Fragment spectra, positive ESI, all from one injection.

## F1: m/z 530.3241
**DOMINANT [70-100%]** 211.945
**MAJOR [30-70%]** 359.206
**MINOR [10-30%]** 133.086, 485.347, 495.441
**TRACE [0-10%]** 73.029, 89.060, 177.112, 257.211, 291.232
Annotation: By mass alone: 133.086 C6H13O3+, 89.060 C4H9O2+. No confident formula. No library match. Retention 24.8 min.

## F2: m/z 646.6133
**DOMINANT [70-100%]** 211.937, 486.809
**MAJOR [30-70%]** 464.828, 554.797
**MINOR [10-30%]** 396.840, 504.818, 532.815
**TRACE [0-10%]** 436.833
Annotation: Reads as inorganic or metal-containing ion. Estimated probability 0.80. Retention 26.1 min.

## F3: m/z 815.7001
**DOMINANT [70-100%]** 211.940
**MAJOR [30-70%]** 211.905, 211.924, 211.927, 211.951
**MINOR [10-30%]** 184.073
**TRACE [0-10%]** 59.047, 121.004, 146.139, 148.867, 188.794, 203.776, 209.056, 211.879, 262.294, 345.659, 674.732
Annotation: Ion formula C47H96N2O6P+; adduct and structure open. Some main peaks are unassigned, so the spectrum may be mixed. Retention 25.1 min.

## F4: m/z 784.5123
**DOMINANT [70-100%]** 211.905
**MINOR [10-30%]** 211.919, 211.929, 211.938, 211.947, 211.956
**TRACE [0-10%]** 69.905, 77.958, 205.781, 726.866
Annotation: Ion formula probably C42H75NO10P+. Some main peaks are unassigned, so the spectrum may be mixed. Retention 24.1 min.

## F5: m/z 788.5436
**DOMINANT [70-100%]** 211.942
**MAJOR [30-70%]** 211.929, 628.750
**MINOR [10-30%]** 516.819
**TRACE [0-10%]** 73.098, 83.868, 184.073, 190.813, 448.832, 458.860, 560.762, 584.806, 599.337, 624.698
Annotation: Ion formula probably C42H79NO10P+. Some main peaks are unassigned, so the spectrum may be mixed. Retention 26.6 min.

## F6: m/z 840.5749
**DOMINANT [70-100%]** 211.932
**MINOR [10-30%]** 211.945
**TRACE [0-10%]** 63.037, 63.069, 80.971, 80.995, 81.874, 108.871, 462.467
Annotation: Ion formula probably C46H83NO10P+. Some main peaks are unassigned, so the spectrum may be mixed. Retention 26.8 min.

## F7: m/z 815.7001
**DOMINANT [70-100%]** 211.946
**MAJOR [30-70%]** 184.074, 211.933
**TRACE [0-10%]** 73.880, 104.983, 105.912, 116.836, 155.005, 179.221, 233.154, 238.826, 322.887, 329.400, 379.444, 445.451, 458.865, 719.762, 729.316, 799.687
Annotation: Ion formula probably C47H96N2O6P+. Some main peaks are unassigned, so the spectrum may be mixed. Retention 25.5 min.

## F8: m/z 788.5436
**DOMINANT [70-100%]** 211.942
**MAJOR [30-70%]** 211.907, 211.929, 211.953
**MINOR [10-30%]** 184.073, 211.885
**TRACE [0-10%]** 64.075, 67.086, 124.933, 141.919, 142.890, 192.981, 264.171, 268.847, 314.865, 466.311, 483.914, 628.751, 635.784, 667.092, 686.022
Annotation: Ion formula probably C42H79NO10P+. Some main peaks are unassigned, so the spectrum may be mixed. Retention 24.4 min.

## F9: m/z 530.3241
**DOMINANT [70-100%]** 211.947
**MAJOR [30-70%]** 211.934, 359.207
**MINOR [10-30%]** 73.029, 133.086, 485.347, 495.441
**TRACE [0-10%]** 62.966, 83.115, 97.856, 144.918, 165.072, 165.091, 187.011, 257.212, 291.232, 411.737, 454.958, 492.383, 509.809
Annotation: By mass alone: 133.086 C6H13O3+, 73.029 C3H5O2+. No confident formula. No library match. Retention 27.0 min.

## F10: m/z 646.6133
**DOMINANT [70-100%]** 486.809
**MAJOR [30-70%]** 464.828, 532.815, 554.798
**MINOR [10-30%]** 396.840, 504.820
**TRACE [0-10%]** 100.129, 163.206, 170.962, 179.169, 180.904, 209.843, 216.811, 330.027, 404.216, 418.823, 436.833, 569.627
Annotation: Reads as inorganic or metal-containing ion. Estimated probability 0.80. Retention 25.3 min.

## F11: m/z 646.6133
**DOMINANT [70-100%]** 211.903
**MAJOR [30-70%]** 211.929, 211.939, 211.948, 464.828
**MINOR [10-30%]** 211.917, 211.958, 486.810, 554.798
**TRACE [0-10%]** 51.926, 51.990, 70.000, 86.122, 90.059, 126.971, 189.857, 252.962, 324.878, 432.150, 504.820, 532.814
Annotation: Reads as inorganic or metal-containing ion. Estimated probability 0.80. Retention 24.1 min.

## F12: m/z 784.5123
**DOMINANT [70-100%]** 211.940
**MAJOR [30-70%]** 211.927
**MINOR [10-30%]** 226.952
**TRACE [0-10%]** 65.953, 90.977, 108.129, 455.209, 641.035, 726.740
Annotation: Ion formula probably C42H75NO10P+. Some main peaks are unassigned, so the spectrum may be mixed. Retention 26.6 min.

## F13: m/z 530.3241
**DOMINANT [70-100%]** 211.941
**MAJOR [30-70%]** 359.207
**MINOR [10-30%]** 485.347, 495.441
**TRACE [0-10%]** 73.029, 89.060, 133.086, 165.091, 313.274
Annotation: By mass alone: 165.091 C10H13O2+, 133.086 C6H13O3+, 73.029 C3H5O2+. No confident formula. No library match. Retention 26.2 min.

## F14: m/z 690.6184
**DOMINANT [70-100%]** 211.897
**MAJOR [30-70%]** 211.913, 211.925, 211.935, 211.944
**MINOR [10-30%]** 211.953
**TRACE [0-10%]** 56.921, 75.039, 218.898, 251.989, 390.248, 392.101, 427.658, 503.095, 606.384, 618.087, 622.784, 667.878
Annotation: Reads as inorganic or metal-containing ion. Estimated probability 0.80. Retention 24.6 min.

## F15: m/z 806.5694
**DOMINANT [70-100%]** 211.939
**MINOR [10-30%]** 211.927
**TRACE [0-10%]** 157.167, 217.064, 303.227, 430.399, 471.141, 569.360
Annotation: Ion formula probably C46H81NO8P+. Some main peaks are unassigned, so the spectrum may be mixed. Retention 26.4 min.

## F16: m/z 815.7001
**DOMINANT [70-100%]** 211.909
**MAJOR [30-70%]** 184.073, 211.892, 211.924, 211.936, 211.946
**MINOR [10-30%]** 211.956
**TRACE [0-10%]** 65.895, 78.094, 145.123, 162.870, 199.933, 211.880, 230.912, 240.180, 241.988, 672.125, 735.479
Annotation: Ion formula C47H96N2O6P+; adduct and structure open. Some main peaks are unassigned, so the spectrum may be mixed. Retention 24.0 min.

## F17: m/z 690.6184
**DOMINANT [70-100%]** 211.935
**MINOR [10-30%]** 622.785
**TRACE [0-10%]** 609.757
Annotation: Reads as inorganic or metal-containing ion. This scan alone may not settle the call. Estimated probability 0.78. Retention 26.8 min.

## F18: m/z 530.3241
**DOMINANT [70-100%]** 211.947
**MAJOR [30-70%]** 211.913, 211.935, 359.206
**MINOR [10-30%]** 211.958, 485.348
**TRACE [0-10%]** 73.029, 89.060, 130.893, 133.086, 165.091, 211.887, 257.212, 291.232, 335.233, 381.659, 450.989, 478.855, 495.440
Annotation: By mass alone: 165.091 C10H13O2+, 133.086 C6H13O3+. No confident formula. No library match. Retention 24.4 min.

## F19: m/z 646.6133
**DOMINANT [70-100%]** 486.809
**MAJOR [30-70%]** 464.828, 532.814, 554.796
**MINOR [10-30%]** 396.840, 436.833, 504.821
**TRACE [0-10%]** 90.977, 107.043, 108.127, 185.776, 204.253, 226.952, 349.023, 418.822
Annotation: Reads as inorganic or metal-containing ion. Estimated probability 0.80. Retention 26.5 min.

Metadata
Organism or sample type: Saccharomyces cerevisiae
Mass spectrometer: Q Exactive
Method: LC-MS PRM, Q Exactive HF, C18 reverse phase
Material: yeast lipid extract spiked with target lipid standards
Data set: MetaboLights MTBLS1376 - GNPS LipidCreator workbench to probe the lipidomic landscape - Targeted lipidomics analysis of S. cerevisiae to determine true and false identification
